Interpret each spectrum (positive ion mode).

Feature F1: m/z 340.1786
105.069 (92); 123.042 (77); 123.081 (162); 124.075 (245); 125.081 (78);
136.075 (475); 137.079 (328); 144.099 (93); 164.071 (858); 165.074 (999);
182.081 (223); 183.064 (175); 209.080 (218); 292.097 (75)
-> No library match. Formula: undetermined. Low-mass fragments fit 105.069 C8H9+. Eluted at 240 s.

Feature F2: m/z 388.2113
110.060 (45) C6H8NO+; 123.041 (48); 133.064 (46) C9H9O+; 180.104 (58); 191.090 (52) C8H15O5+;
209.098 (52); 211.112 (82) C15H15O+; 212.118 (50) C15H16O+•; 225.128 (62) C16H17O+; 250.134 (61) C18H18O+•;
251.141 (170) C18H19O+; 265.157 (54) C19H21O+; 370.199 (63) C22H28NO4+ loss of H2O; 388.212 (999) precursor
-> Ion formula probably C22H30NO5+. (p = 0.53). Eluted at 205 s.

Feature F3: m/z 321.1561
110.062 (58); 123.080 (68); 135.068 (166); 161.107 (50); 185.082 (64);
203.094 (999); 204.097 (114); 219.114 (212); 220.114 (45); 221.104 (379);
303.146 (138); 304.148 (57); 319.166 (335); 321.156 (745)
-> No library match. Formula: undetermined. Neutral losses: H2O to 303.146. Eluted at 182 s.

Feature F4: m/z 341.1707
101.061 (34); 123.056 (66); 153.065 (26) C7H9N2O2+; 161.074 (43); 187.084 (98);
205.096 (362) C11H13N2O2+; 206.101 (31); 209.128 (28) C11H17N2O2+; 223.106 (34) C11H15N2O3+; 241.118 (236) C11H17N2O4+;
242.121 (41); 323.159 (45) C16H23N2O5+ loss of H2O; 339.192 (30); 341.171 (999) precursor
-> Ion C16H25N2O6+, likely [M+H]+ of C16H24N2O6; structure open. (p = 0.86). Eluted at 181 s.

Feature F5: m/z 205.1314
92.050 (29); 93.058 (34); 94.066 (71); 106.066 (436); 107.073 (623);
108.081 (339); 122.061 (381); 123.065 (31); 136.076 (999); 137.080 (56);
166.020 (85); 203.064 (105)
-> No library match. Formula: undetermined. Low-mass fragments fit 108.081 C7H10N+, 94.066 C6H8N+. Eluted at 247 s.

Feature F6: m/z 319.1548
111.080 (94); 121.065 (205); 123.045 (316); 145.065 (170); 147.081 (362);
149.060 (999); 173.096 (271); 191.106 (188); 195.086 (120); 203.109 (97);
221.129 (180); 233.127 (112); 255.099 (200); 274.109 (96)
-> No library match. Formula: undetermined. Neutral losses: C6H10O4 to 173.096. Low-mass fragments fit 121.065 C8H9O+. Eluted at 205 s.

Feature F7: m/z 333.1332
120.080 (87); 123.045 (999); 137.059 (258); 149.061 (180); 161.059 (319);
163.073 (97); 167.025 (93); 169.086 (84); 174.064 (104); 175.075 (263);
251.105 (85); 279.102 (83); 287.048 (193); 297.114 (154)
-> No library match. Formula: undetermined. Neutral losses: 2 H2O to 297.114. Low-mass fragments fit 120.080 C8H10N+. Eluted at 190 s.

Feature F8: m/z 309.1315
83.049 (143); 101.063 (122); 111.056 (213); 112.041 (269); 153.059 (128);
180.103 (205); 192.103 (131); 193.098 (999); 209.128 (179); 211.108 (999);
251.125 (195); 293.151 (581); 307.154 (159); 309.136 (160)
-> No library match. Formula: undetermined. Low-mass fragments fit 111.056 C5H7N2O+, 83.049 C5H7O+. Eluted at 186 s.

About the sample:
Species named by the depositors: Homo sapiens
Instrument: maXis
Study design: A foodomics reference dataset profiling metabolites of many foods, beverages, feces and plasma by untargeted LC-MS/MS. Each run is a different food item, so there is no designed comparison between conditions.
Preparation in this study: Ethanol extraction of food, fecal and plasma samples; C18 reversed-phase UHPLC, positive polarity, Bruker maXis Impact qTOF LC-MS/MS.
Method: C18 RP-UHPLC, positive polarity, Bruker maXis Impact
Extract: ethanol
Dataset: CIAO C18-LC-MS/MS Positive Polarity
